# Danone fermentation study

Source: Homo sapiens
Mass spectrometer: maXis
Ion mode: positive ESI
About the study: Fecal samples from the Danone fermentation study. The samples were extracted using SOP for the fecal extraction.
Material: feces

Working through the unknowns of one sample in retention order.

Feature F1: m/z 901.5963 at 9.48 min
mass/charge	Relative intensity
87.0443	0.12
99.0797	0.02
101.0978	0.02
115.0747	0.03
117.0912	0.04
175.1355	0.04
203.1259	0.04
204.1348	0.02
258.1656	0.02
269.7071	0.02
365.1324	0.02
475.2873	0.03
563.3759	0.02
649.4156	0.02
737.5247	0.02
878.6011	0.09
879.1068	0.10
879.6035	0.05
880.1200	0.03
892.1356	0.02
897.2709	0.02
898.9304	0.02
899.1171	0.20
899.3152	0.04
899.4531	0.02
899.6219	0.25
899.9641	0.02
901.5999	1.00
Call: By mass alone: 117.0912 C6H13O2+, 87.0443 C4H7O2+. No confident formula. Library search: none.

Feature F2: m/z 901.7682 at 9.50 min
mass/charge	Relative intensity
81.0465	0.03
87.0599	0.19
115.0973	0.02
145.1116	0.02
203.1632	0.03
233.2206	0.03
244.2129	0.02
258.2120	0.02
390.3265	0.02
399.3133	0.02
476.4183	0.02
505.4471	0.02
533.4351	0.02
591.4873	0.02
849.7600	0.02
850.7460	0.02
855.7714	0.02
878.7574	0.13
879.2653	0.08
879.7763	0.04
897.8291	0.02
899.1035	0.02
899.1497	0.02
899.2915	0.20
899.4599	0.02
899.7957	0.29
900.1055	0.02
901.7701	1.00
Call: By mass alone: 115.0973 C4H11N4+. No confident formula. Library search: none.

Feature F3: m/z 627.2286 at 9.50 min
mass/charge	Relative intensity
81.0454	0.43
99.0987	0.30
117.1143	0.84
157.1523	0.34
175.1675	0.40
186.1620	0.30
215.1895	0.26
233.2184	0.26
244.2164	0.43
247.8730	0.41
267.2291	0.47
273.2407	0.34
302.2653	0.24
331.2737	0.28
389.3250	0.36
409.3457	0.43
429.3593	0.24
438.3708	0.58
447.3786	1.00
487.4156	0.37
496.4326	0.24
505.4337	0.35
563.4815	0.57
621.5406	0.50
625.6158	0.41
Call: By mass alone: 117.1143 C4H13N4+, 81.0454 C4H5N2+. No confident formula. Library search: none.

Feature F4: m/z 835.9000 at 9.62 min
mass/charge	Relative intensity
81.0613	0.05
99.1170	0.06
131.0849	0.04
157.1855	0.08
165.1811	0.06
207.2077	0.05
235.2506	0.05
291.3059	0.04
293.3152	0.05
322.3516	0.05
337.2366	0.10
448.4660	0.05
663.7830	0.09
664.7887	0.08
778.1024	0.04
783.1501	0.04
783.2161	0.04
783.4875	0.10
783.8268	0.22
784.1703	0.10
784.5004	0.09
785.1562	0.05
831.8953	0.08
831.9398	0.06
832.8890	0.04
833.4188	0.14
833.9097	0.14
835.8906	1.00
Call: By mass alone: 131.0849 C10H11+, 99.1170 C7H15+. No confident formula. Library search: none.

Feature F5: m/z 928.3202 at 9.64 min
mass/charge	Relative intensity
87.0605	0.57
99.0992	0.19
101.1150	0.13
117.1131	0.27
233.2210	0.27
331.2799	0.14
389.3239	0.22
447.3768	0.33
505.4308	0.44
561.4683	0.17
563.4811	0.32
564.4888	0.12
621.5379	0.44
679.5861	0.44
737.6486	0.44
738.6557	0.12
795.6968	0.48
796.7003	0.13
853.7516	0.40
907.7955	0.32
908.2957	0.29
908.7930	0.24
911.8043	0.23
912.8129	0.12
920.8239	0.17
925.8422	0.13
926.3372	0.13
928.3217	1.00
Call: By mass alone: 117.1131 C4H13N4+. No confident formula. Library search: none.

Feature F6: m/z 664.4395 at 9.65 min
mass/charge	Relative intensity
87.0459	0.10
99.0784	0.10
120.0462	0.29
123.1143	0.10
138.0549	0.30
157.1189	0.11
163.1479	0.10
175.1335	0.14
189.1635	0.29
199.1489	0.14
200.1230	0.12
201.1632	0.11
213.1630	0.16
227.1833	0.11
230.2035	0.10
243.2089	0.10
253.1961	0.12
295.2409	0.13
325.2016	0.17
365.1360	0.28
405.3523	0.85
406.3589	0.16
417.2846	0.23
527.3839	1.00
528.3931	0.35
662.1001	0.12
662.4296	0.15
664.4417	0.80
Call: By mass alone: 163.1479 C12H19+, 138.0549 C7H8NO2+. No confident formula. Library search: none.

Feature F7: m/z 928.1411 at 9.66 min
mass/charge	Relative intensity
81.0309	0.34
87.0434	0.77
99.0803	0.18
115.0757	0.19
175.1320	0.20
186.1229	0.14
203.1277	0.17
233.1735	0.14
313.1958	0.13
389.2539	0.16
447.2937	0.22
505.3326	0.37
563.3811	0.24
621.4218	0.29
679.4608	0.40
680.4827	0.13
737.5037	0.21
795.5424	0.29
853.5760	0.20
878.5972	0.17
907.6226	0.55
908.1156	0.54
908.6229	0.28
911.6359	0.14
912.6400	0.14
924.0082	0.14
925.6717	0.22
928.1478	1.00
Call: By mass alone: 115.0757 C6H11O2+, 87.0434 C4H7O2+. No confident formula. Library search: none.

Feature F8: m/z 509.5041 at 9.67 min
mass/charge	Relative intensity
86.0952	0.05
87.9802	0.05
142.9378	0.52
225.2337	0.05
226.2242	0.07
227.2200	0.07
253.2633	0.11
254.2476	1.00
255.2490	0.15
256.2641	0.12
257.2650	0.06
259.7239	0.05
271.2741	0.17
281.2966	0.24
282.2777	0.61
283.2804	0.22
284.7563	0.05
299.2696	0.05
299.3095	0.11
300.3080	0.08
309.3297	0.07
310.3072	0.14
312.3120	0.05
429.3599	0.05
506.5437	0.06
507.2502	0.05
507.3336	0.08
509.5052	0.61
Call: [M+H]+ of C32H64N2O2; a weak lead is N-[2-(tetradecanoylamino)ethyl]hexadecanamide, CCCCCCCCCCCCCCCC(=O)NCCNC(=O)CCCCCCCCCCCCC or something close to it. This scan alone may not settle the call. Estimated probability 0.61.
Candidates for C32H64N2O2 [M+H]+, with the chance of each: 0.61 N-[2-(tetradecanoylamino)ethyl]hexadecanamide, CCCCCCCCCCCCCCCC(=O)NCCNC(=O)CCCCCCCCCCCCC; 0.39 none of these
Fragment ions: m/z 509.5052 C32H65N2O2+ (precursor); m/z 299.2696 C17H35N2O2+; m/z 282.2777 C18H36NO+; m/z 271.2741 C16H35N2O+; m/z 256.2641 C16H34NO+; m/z 254.2476 C16H32NO+; m/z 253.2633 C16H33N2+

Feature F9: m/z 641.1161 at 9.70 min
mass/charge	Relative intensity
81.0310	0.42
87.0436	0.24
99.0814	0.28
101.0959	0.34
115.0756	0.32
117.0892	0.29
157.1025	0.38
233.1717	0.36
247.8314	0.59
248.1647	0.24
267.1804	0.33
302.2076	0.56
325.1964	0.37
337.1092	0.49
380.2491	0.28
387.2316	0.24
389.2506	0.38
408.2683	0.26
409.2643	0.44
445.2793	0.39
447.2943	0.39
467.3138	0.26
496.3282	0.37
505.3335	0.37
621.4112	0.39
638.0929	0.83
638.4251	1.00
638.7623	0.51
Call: Tentative composition C30H25O16+. This scan alone may not settle the call. Some main peaks are unassigned, so the spectrum may be mixed.

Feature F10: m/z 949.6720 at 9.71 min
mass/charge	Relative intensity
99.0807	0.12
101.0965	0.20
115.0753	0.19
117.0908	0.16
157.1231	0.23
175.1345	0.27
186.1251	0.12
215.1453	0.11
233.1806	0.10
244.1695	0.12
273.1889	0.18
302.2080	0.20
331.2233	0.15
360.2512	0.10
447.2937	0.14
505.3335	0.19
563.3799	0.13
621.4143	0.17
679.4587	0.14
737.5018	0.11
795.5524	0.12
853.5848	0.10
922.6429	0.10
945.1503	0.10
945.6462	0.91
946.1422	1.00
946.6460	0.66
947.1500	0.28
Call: By mass alone: 115.0753 C6H11O2+, 101.0965 C6H13O+, 99.0807 C6H11O+. No confident formula. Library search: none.

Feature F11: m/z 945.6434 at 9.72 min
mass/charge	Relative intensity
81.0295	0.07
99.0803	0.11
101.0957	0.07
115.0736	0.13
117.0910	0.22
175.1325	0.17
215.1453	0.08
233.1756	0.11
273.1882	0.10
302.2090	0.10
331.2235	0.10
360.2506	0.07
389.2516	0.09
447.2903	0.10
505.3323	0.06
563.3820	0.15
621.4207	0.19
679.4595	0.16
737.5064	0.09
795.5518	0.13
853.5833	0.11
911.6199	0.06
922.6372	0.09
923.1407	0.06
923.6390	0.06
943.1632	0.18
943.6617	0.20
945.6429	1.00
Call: By mass alone: 117.0910 C6H13O2+. No confident formula. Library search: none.

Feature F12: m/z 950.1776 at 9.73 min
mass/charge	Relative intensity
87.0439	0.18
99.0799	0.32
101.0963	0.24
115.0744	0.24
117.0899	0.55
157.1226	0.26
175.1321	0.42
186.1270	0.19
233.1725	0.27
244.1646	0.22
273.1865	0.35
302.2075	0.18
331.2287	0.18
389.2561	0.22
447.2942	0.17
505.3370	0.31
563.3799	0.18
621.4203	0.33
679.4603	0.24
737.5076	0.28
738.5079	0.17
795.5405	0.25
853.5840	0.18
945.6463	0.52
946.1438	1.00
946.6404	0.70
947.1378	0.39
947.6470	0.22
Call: By mass alone: 157.1226 C9H17O2+, 101.0963 C6H13O+, 87.0439 C4H7O2+. No confident formula. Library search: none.

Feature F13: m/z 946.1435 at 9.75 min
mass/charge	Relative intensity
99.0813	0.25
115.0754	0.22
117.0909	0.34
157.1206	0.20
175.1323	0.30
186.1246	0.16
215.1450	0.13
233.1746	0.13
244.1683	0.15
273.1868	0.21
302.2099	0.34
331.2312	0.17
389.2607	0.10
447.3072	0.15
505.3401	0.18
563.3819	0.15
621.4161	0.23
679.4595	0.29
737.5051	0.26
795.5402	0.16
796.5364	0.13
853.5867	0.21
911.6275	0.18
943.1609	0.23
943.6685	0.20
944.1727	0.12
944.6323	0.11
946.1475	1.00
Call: By mass alone: 115.0754 C6H11O2+. No confident formula. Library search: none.

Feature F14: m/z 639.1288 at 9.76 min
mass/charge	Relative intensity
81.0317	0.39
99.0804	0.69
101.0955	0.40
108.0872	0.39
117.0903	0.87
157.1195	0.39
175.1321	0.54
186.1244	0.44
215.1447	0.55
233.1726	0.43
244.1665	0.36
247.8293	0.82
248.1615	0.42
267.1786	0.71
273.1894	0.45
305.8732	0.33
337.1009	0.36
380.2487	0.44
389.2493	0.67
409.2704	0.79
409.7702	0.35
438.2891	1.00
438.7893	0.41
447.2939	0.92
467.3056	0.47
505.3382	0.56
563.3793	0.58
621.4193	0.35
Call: No confident formula. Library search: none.

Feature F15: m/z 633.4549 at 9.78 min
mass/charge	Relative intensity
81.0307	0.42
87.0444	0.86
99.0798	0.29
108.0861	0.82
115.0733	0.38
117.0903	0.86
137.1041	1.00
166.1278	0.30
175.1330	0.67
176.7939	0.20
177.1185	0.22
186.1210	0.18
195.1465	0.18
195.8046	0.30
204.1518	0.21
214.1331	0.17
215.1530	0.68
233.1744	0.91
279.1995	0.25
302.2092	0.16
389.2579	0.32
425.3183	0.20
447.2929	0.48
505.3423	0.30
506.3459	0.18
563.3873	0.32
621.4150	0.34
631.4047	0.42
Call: By mass alone: 87.0444 C4H7O2+. No confident formula. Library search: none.

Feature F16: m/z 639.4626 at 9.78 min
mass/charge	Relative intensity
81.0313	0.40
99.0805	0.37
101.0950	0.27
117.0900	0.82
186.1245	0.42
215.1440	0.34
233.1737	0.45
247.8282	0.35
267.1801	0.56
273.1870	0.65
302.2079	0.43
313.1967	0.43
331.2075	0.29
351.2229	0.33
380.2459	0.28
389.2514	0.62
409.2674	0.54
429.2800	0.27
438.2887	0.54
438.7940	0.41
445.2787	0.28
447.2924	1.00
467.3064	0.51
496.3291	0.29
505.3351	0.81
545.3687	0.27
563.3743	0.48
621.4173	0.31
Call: By mass alone: 99.0805 C6H11O+. No confident formula. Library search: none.

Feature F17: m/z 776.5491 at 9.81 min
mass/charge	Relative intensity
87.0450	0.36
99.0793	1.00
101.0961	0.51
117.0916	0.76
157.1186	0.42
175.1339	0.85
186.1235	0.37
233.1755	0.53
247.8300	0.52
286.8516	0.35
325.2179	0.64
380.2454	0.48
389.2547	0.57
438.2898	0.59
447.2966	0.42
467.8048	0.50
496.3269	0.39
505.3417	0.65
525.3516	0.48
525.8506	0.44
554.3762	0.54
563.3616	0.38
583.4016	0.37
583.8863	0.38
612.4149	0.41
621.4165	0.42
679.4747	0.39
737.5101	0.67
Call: By mass alone: 117.0916 C6H13O2+, 101.0961 C6H13O+. No confident formula. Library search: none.

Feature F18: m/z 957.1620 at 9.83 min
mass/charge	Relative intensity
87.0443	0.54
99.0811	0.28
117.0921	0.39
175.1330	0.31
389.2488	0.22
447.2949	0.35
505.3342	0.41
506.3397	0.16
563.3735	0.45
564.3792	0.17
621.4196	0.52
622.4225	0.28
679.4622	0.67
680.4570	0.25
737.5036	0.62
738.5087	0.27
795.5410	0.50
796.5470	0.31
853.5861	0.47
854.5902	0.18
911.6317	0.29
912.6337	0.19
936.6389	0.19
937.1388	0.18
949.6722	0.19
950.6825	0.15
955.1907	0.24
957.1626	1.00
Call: By mass alone: 99.0811 C6H11O+, 87.0443 C4H7O2+. No confident formula. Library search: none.

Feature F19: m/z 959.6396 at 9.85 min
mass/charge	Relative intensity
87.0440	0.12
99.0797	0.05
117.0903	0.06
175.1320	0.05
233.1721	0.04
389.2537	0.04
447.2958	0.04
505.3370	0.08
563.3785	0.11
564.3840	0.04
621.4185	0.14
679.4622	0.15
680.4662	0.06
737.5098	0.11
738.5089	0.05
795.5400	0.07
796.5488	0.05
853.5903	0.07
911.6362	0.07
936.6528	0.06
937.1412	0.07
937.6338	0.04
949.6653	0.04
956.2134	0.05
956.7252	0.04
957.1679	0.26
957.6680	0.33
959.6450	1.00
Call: Neutral losses: CH4S to 911.6362. By mass alone: 87.0440 C4H7O2+. No confident formula. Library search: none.
